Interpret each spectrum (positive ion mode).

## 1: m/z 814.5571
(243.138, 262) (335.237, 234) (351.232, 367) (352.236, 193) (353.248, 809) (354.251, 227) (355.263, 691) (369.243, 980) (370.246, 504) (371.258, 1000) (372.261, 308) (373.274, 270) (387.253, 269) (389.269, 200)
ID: Best ion formula, uncertain: C48H77O10+. What was isolated is the M+1 isotope of that ion. Observed at 972 s.

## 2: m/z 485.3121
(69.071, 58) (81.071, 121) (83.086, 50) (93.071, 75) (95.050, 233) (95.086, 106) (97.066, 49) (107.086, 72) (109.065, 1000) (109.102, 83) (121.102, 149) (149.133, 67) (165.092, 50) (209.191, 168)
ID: Best ion formula, uncertain: C26H45O8+. Observed at 967 s.
Annotated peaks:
  209.191 C14H25O+
  165.092 C10H13O2+
  149.133 C11H17+
  121.102 C9H13+
  109.102 C8H13+
  109.065 C7H9O+
  107.086 C8H11+
  97.066 C6H9O+
  95.086 C7H11+
  95.050 C6H7O+
  93.071 C7H9+
  83.086 C6H11+
  81.071 C6H9+
  69.071 C5H9+

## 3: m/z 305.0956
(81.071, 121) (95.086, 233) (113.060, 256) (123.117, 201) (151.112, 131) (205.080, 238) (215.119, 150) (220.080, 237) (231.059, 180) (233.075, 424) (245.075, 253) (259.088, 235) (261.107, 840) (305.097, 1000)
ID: C15H17N2O3S+; most likely C15H16N2O3S as [M+H]+. No structure assigned. Observed at 962 s.
Annotated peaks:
  305.097 precursor
  261.107 C14H17N2OS+ (loss of CO2)
  245.075 C13H13N2OS+ (loss of C2H4O2)
  233.075 C12H13N2OS+ (loss of C3H4O2)
  231.059 C12H11N2OS+ (loss of C3H6O2)
  220.080 C12H14NOS+ (loss of C3H3NO2)
  215.119 C13H15N2O+ (loss of C2H2O2S)
  205.080 C11H13N2S+ (loss of C4H4O3)
  113.060 C6H9O2+ (loss of C9H8N2OS)
  95.086 C7H11+
  81.071 C6H9+

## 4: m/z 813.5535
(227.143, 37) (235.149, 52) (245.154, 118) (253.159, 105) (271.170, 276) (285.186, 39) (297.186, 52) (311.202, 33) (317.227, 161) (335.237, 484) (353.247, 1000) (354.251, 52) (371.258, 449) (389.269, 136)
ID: Ion formula C48H77O10+; adduct and structure open. Observed at 957 s.

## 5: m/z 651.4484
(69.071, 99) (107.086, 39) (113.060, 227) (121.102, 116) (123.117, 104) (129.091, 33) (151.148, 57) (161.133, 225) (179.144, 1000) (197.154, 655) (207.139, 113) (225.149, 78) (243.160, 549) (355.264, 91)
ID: Best ion formula, uncertain: C37H63O9+. Observed at 943 s.
Annotated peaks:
  355.264 C24H35O2+
  243.160 C13H23O4+
  225.149 C13H21O3+
  207.139 C13H19O2+
  197.154 C12H21O2+
  179.144 C12H19O+
  161.133 C12H17+
  151.148 C11H19+
  123.117 C9H15+
  121.102 C9H13+
  113.060 C6H9O2+
  69.071 C5H9+

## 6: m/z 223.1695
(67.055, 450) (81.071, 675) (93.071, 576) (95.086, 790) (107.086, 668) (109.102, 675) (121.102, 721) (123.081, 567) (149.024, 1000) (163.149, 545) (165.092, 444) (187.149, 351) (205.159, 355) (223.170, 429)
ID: Ion formula C14H23O2+; adduct and structure open. Observed at 974 s.
Annotated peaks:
  223.170 precursor
  205.159 C14H21O+ (loss of H2O)
  187.149 C14H19+ (loss of 2 H2O)
  165.092 C10H13O2+ (loss of C4H10)
  163.149 C12H19+ (loss of C2H4O2)
  123.081 C8H11O+ (loss of C6H12O)
  121.102 C9H13+ (loss of C5H10O2)
  109.102 C8H13+ (loss of C6H10O2)
  107.086 C8H11+ (loss of C6H12O2)
  95.086 C7H11+ (loss of C7H12O2)
  93.071 C7H9+ (loss of C7H14O2)
  81.071 C6H9+ (loss of C8H14O2)
  67.055 C5H7+ (loss of C9H16O2)

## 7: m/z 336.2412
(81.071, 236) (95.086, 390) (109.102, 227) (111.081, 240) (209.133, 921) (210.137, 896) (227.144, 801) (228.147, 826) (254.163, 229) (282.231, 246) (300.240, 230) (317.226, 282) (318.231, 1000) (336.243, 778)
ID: Precursor loses H2O to 318.231. Low-mass fragments fit 111.081 C7H11O+, 109.102 C8H13+, 95.086 C7H11+, 81.071 C6H9+. Observed at 959 s.

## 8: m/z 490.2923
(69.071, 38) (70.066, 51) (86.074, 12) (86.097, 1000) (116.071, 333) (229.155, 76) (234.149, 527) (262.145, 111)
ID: Best ion formula, uncertain: C26H40N3O6+. Class: Carboxylic acids and derivatives. Observed at 957 s.
Annotated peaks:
  262.145 C15H20NO3+
  234.149 C14H20NO2+
  229.155 C11H21N2O3+
  116.071 C5H10NO2+
  86.097 C5H12N+
  70.066 C4H8N+

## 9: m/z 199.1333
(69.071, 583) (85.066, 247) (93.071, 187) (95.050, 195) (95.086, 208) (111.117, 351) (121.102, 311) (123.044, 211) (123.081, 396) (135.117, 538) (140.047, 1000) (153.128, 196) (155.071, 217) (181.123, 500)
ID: C11H19O3+; most likely C11H18O3 as [M+H]+. No structure assigned. Observed at 950 s.
Annotated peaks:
  181.123 C11H17O2+ (loss of H2O)
  155.071 C8H11O3+ (loss of C3H8)
  153.128 C10H17O+ (loss of CH2O2)
  135.117 C10H15+ (loss of CH2O2 + H2O)
  123.081 C8H11O+ (loss of C3H8O2)
  121.102 C9H13+ (loss of C2H6O3)
  111.117 C8H15+ (loss of C3H4O3)
  95.086 C7H11+ (loss of C4H8O3)
  95.050 C6H7O+ (loss of C5H12O2)
  93.071 C7H9+ (loss of C4H10O3)
  85.066 C5H9O+ (loss of C6H10O2)
  69.071 C5H9+ (loss of C6H10O3)

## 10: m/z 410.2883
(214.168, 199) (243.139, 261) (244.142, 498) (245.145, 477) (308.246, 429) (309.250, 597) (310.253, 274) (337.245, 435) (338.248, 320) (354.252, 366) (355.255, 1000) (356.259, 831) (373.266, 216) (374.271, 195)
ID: No confident match or formula. Observed at 961 s.

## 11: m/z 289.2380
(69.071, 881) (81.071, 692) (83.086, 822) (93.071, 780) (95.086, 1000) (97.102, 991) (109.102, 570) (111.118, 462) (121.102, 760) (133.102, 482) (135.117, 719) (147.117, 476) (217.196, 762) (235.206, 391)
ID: C16H33O4+; most likely C16H32O4 as [M+H]+. No structure assigned. Observed at 948 s.
Annotated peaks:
  235.206 C16H27O+ (loss of 3 H2O)
  217.196 C16H25+ (loss of H8O4)
  147.117 C11H15+ (loss of C5H18O4)
  135.117 C10H15+ (loss of C6H18O4)
  133.102 C10H13+ (loss of C6H20O4)
  121.102 C9H13+ (loss of C7H20O4)
  111.118 C8H15+ (loss of C8H18O4)
  109.102 C8H13+ (loss of C8H20O4)
  97.102 C7H13+ (loss of C9H20O4)
  95.086 C7H11+ (loss of C9H22O4)
  93.071 C7H9+ (loss of C9H24O4)
  83.086 C6H11+
  81.071 C6H9+
  69.071 C5H9+
Candidates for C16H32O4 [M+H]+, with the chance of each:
  10,16-dihydroxyhexadecanoic acid, O=C(O)CCCCCCCCC(O)CCCCCCO 0.13
  9,16-dihydroxy-palmitic acid, O=C(O)CCCCCCCC(O)CCCCCCCO 0.05
  11,16-dihydroxyhexadecanoic acid, O=C(O)CCCCCCCCCC(O)CCCCCO 0.03
  not listed 0.79

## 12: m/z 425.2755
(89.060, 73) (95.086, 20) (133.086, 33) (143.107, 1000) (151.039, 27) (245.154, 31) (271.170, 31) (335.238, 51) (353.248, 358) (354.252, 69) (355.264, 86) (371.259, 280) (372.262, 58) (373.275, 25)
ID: Best ion formula, uncertain: C21H37N4O5+. This spectrum alone may not be enough to confirm it. Observed at 947 s.
Annotated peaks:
  143.107 C8H15O2+

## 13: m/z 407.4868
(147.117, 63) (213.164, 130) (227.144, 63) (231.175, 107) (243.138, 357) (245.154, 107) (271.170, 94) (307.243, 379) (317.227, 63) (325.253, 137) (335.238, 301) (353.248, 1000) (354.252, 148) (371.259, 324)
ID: Low-mass fragments fit 147.117 C11H15+. Observed at 964 s.

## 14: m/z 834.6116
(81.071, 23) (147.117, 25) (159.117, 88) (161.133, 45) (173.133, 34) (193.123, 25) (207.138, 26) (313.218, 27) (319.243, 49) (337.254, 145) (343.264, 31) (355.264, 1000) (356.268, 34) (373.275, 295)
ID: Best ion formula, uncertain: C48H84NO10+. Observed at 942 s.
Annotated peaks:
  373.275 C24H37O3+
  355.264 C24H35O2+
  337.254 C24H33O+
  319.243 C24H31+
  161.133 C12H17+
  159.117 C12H15+

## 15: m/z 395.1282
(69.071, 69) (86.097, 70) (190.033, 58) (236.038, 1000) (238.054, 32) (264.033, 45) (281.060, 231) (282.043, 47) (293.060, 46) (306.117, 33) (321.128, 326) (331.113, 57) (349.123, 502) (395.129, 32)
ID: C18H23N2O6S+; most likely C18H22N2O6S as [M+H]+. No structure assigned. Class: Carboxylic acids and derivatives. Observed at 958 s.
Annotated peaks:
  395.129 precursor
  349.123 C17H21N2O4S+ (loss of CH2O2)
  331.113 C17H19N2O3S+ (loss of CH2O2 + H2O)
  321.128 C16H21N2O3S+ (loss of C2H2O3)
  293.060 C13H13N2O4S+ (loss of C5H10O2)
  281.060 C12H13N2O4S+ (loss of C6H10O2)
  264.033 C12H10NO4S+ (loss of C6H13NO2)
  236.038 C11H10NO3S+ (loss of C7H13NO3)
  190.033 C10H8NOS+
  86.097 C5H12N+
  69.071 C5H9+

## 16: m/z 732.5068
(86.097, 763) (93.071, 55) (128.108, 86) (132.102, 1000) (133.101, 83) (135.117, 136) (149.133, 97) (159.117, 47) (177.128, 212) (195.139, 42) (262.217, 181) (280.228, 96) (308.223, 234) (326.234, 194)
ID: Candidate ion formulas, none certain: C42H70NO9+ (score 0.75, explains 100%). The first would be C42H69NO9 as [M+H]+. If C42H70NO9+: peaks explained: 326.234 C18H32NO4+, 308.223 C18H30NO3+, 280.228 C17H30NO2+, 262.217 C17H28NO+, 195.139 C12H19O2+, 177.128 C12H17O+, 159.117 C12H15+, 149.133 C11H17+, 135.117 C10H15+, 133.101 C10H13+, 132.102 C6H14NO2+, 128.108 C7H14NO+, 93.071 C7H9+, 86.097 C5H12N+. Observed at 958 s.

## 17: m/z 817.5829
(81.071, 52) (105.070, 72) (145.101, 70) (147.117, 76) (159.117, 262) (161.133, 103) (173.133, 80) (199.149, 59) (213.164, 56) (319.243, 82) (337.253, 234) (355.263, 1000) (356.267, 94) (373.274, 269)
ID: Ion formula C48H81O10+; adduct and structure open. Observed at 971 s.

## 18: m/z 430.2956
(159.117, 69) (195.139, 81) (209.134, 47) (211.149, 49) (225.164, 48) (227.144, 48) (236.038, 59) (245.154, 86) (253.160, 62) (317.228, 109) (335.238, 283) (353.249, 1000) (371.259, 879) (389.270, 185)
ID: Best ion formula, uncertain: C26H40NO4+. Another ion of the same compound would help confirm this. Observed at 968 s.
Annotated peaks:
  389.270 C24H37O4+ (loss of C2H3N)
  371.259 C24H35O3+ (loss of C2H5NO)
  353.249 C24H33O2+ (loss of C2H7NO2)
  335.238 C24H31O+ (loss of C2H9NO3)
  317.228 C24H29+ (loss of C2H11NO4)
  253.160 C18H21O+ (loss of C8H19NO3)
  245.154 C16H21O2+ (loss of C10H19NO2)
  227.144 C16H19O+
  225.164 C17H21+
  211.149 C16H19+
  209.134 C16H17+
  195.139 C12H19O2+
  159.117 C12H15+

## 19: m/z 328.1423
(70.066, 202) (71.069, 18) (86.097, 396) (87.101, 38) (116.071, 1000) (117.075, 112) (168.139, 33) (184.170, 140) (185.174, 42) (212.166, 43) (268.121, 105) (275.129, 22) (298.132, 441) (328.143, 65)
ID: Precursor loses CH2O to 298.132, C2H4O2 to 268.121. Low-mass fragments fit 116.071 C5H10NO2+, 86.097 C5H12N+, 70.066 C4H8N+. Often a marker: 86.097 (leucine or isoleucine immonium), 70.066 (proline immonium); isomers are possible. Observed at 948 s.

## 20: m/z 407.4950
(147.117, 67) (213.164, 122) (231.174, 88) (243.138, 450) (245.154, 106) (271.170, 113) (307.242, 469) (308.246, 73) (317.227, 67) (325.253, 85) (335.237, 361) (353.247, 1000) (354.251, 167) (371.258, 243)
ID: Low-mass fragments fit 147.117 C11H15+. Observed at 961 s.

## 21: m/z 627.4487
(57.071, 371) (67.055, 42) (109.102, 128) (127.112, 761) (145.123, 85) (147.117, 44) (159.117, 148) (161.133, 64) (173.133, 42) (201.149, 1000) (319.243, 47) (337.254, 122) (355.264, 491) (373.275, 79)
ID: Low-mass fragments fit 161.133 C12H17+, 159.117 C12H15+, 109.102 C8H13+, 57.071 C4H9+. Observed at 973 s.

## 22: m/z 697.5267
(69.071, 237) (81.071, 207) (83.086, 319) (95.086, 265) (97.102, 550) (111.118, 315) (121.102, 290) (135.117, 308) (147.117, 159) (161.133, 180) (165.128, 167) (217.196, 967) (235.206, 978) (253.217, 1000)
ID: Candidate ion formulas, none certain: C40H73O9+ (score 0.85, explains 100%). The first would be C40H72O9 as [M+H]+. If C40H73O9+: fragments: 253.217 C16H29O2+, 235.206 C16H27O+, 217.196 C16H25+, 165.128 C11H17O+, 161.133 C12H17+, 147.117 C11H15+, 135.117 C10H15+, 121.102 C9H13+, 111.118 C8H15+, 97.102 C7H13+, 95.086 C7H11+, 83.086 C6H11+, 81.071 C6H9+, 69.071 C5H9+. Observed at 951 s.

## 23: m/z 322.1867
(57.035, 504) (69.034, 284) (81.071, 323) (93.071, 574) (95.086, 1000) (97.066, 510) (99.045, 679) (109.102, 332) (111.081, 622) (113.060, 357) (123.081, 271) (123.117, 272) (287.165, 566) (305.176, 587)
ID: Best ion formula, uncertain: C14H28NO7+. Observed at 954 s.
Annotated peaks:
  123.117 C9H15+ (loss of C5H13NO7)
  123.081 C8H11O+ (loss of C6H17NO6)
  113.060 C6H9O2+
  111.081 C7H11O+
  109.102 C8H13+
  99.045 C5H7O2+
  97.066 C6H9O+
  95.086 C7H11+
  93.071 C7H9+
  81.071 C6H9+
  69.034 C4H5O+
  57.035 C3H5O+

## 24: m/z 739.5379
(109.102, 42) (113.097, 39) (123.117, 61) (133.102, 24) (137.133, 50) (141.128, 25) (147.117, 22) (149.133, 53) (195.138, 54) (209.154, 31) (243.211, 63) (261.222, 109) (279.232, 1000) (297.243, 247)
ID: Low-mass fragments fit 149.133 C11H17+, 137.133 C10H17+, 123.117 C9H15+. Observed at 956 s.

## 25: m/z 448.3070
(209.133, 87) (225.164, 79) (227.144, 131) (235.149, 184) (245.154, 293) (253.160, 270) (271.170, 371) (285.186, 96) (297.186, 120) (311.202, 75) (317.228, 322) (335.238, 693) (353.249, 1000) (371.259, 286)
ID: Best ion formula, uncertain: C26H42NO5+. Class: Steroids and steroid derivatives. Observed at 958 s.
Annotated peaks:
  371.259 C24H35O3+ (loss of C2H7NO2)
  353.249 C24H33O2+ (loss of C2H9NO3)
  335.238 C24H31O+ (loss of C2H11NO4)
  317.228 C24H29+ (loss of C2H13NO5)
  285.186 C19H25O2+ (loss of C7H17NO3)
  271.170 C18H23O2+ (loss of C8H19NO3)
  245.154 C16H21O2+
  235.149 C18H19+
  227.144 C16H19O+
  225.164 C17H21+
  209.133 C16H17+

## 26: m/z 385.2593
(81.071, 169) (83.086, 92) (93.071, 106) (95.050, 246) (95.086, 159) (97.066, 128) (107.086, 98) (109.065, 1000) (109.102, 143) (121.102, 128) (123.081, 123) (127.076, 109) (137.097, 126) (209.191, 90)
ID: Best ion formula, uncertain: C21H37O6+. Observed at 965 s.
Annotated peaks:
  209.191 C14H25O+ (loss of C7H12O5)
  137.097 C9H13O+
  127.076 C7H11O2+
  123.081 C8H11O+
  121.102 C9H13+
  109.102 C8H13+
  109.065 C7H9O+
  107.086 C8H11+
  97.066 C6H9O+
  95.086 C7H11+
  95.050 C6H7O+
  93.071 C7H9+
  83.086 C6H11+
  81.071 C6H9+

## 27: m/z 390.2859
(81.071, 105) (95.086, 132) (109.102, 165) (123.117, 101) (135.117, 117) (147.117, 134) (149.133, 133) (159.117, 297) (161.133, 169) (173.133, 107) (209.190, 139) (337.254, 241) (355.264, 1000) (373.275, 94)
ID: Low-mass fragments fit 173.133 C13H17+, 161.133 C12H17+, 159.117 C12H15+, 149.133 C11H17+, 147.117 C11H15+, 135.117 C10H15+, 123.117 C9H15+, 109.102 C8H13+, 95.086 C7H11+, 81.071 C6H9+. Observed at 952 s.

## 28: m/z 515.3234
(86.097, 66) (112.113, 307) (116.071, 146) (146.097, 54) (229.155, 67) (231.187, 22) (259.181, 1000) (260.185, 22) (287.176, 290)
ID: C28H43N4O5+; most likely C28H42N4O5 as [M+H]+. No structure assigned. Observed at 965 s.
Annotated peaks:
  287.176 C17H23N2O2+
  259.181 C16H23N2O+
  229.155 C11H21N2O3+
  146.097 C10H12N+
  116.071 C5H10NO2+
  112.113 C7H14N+
  86.097 C5H12N+

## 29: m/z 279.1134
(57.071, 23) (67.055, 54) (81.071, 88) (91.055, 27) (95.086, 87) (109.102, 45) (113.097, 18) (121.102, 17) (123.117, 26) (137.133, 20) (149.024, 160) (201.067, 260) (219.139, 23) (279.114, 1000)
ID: Precursor loses C6H6 to 201.067. Low-mass fragments fit 137.133 C10H17+, 123.117 C9H15+, 121.102 C9H13+, 113.097 C7H13O+, 109.102 C8H13+, 95.086 C7H11+, 91.055 C7H7+, 81.071 C6H9+, 67.055 C5H7+, 57.071 C4H9+. Observed at 953 s.

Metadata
Species: Mus musculus
Acquired on: Q-Exactive
Preparation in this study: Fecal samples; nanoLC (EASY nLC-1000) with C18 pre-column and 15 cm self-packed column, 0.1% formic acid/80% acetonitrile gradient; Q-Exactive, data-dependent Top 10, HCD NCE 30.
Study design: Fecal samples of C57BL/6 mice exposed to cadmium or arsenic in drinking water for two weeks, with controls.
Sample: medium: drinking water; strain: C57BL/6; material: feces; method: nanoLC Q-Exactive positive DDA; time: 2 weeks exposure
Project: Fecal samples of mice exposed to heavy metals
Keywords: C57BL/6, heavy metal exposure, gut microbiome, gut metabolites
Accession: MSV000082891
